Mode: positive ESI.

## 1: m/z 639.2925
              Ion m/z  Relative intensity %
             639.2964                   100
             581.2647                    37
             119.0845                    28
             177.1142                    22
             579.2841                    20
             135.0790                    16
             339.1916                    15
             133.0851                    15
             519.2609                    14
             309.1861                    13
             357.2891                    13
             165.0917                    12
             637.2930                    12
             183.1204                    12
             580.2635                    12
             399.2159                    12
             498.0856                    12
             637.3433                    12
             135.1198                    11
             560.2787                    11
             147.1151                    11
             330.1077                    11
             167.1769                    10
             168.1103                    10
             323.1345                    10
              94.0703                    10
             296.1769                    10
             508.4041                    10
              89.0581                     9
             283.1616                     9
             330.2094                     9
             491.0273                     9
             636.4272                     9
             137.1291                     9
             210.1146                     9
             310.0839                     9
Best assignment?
Fragments with one fitting formula: 133.0851 C6H13O3+, 119.0845 C9H11+. Often a marker: 133.0851 (polyethylene glycol unit); isomers are possible. Eluted at 329 s.

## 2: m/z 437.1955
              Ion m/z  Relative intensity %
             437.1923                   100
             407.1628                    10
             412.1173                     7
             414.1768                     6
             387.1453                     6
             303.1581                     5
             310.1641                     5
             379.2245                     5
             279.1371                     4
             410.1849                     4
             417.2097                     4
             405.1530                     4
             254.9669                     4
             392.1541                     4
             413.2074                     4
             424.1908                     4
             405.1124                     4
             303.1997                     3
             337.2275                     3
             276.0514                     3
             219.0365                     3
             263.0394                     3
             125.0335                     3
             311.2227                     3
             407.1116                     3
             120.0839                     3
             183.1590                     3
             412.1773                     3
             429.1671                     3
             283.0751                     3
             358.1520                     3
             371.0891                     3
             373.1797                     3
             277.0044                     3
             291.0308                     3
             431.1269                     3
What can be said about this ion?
Precursor loses HCN to 410.1849, CH2O2 + H2O to 373.1797. Fragments with one fitting formula: 125.0335 C5H5N2O2+. Eluted at 318 s.

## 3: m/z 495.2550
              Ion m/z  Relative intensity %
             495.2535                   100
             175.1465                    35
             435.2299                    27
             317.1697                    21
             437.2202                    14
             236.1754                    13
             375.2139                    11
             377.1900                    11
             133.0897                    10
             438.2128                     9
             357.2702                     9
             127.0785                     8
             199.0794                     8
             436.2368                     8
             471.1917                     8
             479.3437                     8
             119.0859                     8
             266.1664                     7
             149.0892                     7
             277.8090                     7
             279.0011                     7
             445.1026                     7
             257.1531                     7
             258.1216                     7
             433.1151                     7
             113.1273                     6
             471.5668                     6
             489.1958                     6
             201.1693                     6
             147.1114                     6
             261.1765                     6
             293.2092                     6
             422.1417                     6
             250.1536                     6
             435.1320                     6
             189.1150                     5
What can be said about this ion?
Tentative composition C24H40NaO9+. This scan alone may not settle the call. Eluted at 329 s.

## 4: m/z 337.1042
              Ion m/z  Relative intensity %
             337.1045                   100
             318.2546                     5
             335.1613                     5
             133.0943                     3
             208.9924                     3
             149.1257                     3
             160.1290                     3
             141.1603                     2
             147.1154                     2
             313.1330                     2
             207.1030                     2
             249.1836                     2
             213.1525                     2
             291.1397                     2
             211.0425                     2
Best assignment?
Tentative composition C18H18NaO5+. This scan alone may not settle the call. Eluted at 332 s.

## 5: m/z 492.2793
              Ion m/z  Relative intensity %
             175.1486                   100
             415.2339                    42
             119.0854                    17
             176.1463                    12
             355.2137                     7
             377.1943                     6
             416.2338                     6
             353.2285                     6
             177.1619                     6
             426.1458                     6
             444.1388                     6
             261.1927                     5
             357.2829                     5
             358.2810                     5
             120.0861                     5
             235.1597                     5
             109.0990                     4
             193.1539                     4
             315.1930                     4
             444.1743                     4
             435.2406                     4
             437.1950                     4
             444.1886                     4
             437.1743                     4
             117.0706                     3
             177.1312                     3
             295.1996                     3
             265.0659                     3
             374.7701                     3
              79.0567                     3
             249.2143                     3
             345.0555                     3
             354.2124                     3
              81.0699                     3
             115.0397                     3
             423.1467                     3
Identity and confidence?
The ion is C23H42NO10+. This scan alone may not settle the call. Eluted at 332 s.

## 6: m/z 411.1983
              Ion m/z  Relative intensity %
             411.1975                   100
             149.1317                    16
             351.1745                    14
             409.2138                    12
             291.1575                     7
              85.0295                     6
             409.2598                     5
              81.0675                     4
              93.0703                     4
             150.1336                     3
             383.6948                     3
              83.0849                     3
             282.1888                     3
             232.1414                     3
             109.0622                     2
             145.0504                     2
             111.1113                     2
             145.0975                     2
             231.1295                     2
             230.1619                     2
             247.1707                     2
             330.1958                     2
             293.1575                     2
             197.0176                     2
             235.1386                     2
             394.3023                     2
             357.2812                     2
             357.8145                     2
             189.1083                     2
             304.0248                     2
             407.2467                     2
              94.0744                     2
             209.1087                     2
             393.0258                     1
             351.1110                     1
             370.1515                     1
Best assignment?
Main product ions: 291.1575 C17H23O4+, 149.1317 C11H17+, 93.0703 C7H9+, 83.0849 C6H11+. Tentative composition C19H32NaO8+. Eluted at 315 s.

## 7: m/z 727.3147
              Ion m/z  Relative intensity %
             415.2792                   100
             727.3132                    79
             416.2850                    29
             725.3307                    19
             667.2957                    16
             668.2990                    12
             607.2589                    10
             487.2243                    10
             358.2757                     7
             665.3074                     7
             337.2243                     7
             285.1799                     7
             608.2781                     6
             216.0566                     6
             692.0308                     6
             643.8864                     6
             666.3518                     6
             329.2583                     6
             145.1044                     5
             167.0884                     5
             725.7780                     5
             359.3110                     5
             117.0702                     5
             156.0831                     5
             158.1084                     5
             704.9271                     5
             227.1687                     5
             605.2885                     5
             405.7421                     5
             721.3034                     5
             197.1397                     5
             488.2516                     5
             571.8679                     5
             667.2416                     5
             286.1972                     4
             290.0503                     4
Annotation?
Tentative composition C33H52NaO16+. This scan alone may not settle the call. Eluted at 332 s.

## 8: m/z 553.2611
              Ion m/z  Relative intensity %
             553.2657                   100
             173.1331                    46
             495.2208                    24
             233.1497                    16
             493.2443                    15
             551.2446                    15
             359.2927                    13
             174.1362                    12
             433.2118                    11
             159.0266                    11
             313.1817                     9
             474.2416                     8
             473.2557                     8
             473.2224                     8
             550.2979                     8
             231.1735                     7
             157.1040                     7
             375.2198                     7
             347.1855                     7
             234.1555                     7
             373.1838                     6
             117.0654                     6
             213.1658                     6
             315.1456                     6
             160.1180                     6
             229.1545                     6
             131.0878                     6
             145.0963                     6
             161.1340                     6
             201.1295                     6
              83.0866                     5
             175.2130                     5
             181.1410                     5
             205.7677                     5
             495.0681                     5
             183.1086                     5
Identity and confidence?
Precursor loses C12H20O10 to 229.1545. Fragments with one fitting formula: 145.0963 C6H13N2O2+, 117.0654 C4H9N2O2+. Eluted at 314 s.

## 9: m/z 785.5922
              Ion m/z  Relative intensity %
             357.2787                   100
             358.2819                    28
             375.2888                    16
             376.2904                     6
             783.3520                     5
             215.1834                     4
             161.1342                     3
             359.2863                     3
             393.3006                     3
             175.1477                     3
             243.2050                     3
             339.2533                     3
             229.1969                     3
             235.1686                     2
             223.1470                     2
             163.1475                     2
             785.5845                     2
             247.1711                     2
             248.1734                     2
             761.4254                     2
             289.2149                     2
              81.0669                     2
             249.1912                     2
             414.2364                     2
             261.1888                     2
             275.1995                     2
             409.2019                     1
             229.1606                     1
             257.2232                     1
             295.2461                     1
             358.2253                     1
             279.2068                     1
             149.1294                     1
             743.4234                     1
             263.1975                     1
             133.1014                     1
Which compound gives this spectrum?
The ion is C48H81O8+. This scan alone may not settle the call. Eluted at 327 s.

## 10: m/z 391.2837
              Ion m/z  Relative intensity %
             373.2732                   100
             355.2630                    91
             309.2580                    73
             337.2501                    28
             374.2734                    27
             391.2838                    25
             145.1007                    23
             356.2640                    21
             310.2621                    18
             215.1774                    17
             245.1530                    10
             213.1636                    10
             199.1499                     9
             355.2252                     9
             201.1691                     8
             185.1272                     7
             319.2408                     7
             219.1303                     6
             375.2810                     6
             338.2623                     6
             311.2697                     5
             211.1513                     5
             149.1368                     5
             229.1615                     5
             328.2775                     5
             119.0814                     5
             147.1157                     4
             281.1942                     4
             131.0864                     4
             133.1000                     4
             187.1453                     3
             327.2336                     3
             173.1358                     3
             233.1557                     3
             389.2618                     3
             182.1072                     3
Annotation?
Precursor loses H2O to 373.2732, 3 H2O to 337.2501. Likely formula C24H38O4 ([M+H]+, ion C24H39O4+). This scan alone may not settle the call. Eluted at 314 s.
Candidates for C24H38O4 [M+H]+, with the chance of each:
- 3a,7k-chenodeoxy-cholic-acid, CC(CCC(=O)O)C1CCC2C3C(=O)CC4CC(O)CCC4(C)C3CCC12C, p=0.06
- 3beta-Hydroxy-11-oxo-5beta-cholan-24-oic Acid, CC(CCC(=O)O)C1CCC2C3CCC4CC(O)CCC4(C)C3C(=O)CC12C, p=0.04
- not listed, p=0.90

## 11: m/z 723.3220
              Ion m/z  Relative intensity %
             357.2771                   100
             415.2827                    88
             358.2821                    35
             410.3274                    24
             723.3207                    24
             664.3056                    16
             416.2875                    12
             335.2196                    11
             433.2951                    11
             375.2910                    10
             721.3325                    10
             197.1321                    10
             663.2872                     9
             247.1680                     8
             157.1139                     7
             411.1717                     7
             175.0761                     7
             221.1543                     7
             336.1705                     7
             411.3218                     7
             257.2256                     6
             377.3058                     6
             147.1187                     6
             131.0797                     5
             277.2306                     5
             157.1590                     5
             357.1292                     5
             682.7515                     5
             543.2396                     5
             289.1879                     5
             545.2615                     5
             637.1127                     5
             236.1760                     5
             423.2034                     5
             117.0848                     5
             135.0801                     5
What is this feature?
Tentative composition C34H52NaO15+. This scan alone may not settle the call. Eluted at 329 s.

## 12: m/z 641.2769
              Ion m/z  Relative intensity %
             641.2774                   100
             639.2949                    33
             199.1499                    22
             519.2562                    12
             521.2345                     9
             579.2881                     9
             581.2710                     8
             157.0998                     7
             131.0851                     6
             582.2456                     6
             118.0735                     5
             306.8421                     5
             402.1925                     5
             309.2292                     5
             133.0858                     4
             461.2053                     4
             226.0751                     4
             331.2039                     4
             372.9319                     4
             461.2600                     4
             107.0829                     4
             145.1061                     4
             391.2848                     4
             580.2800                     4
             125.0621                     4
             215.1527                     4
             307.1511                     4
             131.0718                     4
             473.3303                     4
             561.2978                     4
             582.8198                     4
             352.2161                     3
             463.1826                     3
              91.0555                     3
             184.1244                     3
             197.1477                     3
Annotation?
Tentative composition C29H46NaO14+. This scan alone may not settle the call. Eluted at 324 s.

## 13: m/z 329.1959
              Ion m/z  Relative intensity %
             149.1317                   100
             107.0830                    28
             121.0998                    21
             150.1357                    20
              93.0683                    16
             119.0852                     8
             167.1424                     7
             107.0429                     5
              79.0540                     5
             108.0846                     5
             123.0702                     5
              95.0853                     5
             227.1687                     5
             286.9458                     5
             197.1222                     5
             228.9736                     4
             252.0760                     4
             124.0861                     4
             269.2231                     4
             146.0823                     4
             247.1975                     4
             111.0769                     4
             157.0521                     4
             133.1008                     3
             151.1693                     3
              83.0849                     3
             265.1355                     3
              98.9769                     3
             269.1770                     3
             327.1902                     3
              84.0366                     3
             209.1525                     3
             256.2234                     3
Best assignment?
Precursor loses C6H12O6 to 149.1317. Likely formula C17H28O6 ([M+H]+, ion C17H29O6+). This scan alone may not settle the call. Eluted at 322 s.

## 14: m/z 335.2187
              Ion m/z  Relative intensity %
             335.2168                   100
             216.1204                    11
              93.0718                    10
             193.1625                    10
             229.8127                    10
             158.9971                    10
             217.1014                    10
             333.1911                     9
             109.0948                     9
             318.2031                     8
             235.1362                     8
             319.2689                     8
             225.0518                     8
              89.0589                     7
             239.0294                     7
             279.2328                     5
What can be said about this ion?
Tentative composition C18H32NaO4+. Another ion of the same compound would help confirm this. Eluted at 328 s.

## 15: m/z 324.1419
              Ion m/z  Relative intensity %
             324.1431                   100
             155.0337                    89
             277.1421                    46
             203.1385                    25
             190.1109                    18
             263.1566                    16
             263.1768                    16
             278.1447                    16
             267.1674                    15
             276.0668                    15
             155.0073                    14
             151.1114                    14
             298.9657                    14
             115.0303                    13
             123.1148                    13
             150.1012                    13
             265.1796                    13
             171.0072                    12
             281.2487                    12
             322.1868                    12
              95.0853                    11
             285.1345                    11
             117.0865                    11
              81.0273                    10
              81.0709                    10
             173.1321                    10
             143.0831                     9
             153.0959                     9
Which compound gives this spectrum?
Tentative composition C14H23NNaO6+. The call may need more than this one scan. Eluted at 320 s.

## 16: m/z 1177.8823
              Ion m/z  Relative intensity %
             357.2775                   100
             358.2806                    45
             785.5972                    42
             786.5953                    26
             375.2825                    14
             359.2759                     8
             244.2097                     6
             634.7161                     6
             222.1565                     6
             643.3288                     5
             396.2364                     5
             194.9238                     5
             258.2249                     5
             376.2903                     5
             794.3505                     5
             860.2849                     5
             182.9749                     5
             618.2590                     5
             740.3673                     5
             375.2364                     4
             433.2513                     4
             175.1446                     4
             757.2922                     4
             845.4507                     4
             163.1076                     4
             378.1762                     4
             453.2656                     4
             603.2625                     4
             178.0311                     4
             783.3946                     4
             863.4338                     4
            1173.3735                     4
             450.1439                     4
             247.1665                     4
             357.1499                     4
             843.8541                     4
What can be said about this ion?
Tentative composition C71H122N2O9P+. This scan alone may not settle the call. Eluted at 327 s.

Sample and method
Organism: Homo sapiens
MS platform: maXis impact HD
Method: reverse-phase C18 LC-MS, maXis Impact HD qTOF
Extract: 90% ethanol-water
Material: stool (fecal swab)
Project: American Gut Phase 1 - Metabolomics
MassIVE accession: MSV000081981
